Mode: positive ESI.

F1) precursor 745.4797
{"masses": [745.475, 148.997, 195.002, 619.470, 597.483, 620.474, 743.469, 467.251, 465.232, 551.513, 552.503, 621.481, 325.213, 617.461, 598.493, 443.246, 489.236, 600.505, 490.244, 743.423, 263.235, 97.098], "heights": [100, 52, 33, 29, 16, 12, 10, 9, 7, 7, 6, 6, 6, 5, 5, 4, 4, 4, 4, 4, 4, 4], "annotation": ["", "C2H7NaO4P+", "C3H9NaO6P+", "", "", "", "", "C23H41NaO6P+", "", "C37H68NaO+", "", "", "", "", "", "", "C25H39NaO6P+", "", "", "", "", ""]}
Likely formula C41H71O8P ([M+Na]+, ion C41H71NaO8P+). This scan alone may not settle the call. (p = 0.88). RT 11.3 min.
Structure candidates for C41H71O8P [M+Na]+, most likely first: 0.30 CCC=CCC=CCC=CCCCCCCCC(=O)OC(COC(=O)CCCCCCCC=CCC=CCCCCC)COP(=O)(O)OCC | 0.70 none of these

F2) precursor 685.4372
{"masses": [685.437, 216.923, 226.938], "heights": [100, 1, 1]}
Best ion formula, uncertain: C42H63NaO4P+. Another ion of the same compound would help confirm this. RT 11.8 min.

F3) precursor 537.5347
{"masses": [282.278, 299.308, 283.282, 281.297, 300.309, 537.533, 336.801, 284.287], "heights": [100, 19, 19, 15, 5, 3, 2, 2], "annotation": ["C18H36NO+", "C18H39N2O+", "", "C18H37N2+", "", "precursor", "", ""]}
Tentatively N-[2-(hexadecanoylamino)ethyl]hexadecanamide, CCCCCCCCCCCCCCCC(=O)NCCNC(=O)CCCCCCCCCCCCCCC or a related isomer (C34H68N2O2, [M+H]+). Class: Fatty Acyls. (p = 0.68). RT 12.0 min.
Structure candidates for C34H68N2O2 [M+H]+, most likely first: 0.68 N-[2-(hexadecanoylamino)ethyl]hexadecanamide, CCCCCCCCCCCCCCCC(=O)NCCNC(=O)CCCCCCCCCCCCCCC | 0.32 none of these

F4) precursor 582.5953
{"masses": [282.279, 299.306, 281.296, 537.535, 283.281, 300.308, 538.542, 310.308, 283.242], "heights": [100, 49, 30, 27, 26, 11, 7, 4, 3], "annotation": ["C18H36NO+", "C18H39N2O+", "C18H37N2+", "C34H69N2O2+", "", "", "", "", ""]}
Likely N-[2-(hexadecanoylamino)ethyl]octadecanamide, CCCCCCCCCCCCCCCCCC(=O)NCCNC(=O)CCCCCCCCCCCCCCC or a close isomer (C36H72N2O2, [M+NH4]+). (p = 0.71). RT 12.0 min.
Structure candidates for C36H72N2O2 [M+NH4]+, most likely first: 0.71 N-[2-(hexadecanoylamino)ethyl]octadecanamide, CCCCCCCCCCCCCCCCCC(=O)NCCNC(=O)CCCCCCCCCCCCCCC | 0.29 none of these

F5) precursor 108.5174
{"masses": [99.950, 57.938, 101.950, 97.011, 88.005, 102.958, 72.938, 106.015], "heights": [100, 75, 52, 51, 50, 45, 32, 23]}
Likely inorganic or metal-containing ion. This scan alone may not settle the call. (p = 0.78). RT 13.2 min.

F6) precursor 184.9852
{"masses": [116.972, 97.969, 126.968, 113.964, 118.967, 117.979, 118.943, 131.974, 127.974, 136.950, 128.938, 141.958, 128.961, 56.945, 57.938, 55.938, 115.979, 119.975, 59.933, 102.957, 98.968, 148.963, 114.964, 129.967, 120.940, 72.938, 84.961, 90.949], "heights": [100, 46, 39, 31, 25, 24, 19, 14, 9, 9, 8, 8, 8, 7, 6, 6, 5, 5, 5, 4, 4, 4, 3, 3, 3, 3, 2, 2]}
Likely inorganic or metal-containing ion. (p = 0.80). RT 13.3 min.

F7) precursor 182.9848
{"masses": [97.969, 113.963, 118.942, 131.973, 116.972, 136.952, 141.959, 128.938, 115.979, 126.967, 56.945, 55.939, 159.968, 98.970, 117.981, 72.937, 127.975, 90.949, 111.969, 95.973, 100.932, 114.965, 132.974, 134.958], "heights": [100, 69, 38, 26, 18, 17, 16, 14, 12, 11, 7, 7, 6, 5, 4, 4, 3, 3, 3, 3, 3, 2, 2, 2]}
Likely inorganic or metal-containing ion. (p = 0.80). RT 13.3 min.

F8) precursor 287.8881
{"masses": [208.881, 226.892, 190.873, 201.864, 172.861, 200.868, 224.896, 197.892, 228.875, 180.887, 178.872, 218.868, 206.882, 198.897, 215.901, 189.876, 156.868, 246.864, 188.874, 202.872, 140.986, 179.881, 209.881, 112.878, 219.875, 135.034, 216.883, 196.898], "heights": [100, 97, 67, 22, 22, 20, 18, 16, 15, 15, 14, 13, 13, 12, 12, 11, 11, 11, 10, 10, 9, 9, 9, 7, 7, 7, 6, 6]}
Likely inorganic or metal-containing ion. (p = 0.80). RT 13.3 min.

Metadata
Acquired on: maXis
Run details: method: C18 RP-UHPLC, positive mode, maXis Impact; run type: blank
Project: GFOP - Food - Plate20 fruit/veg
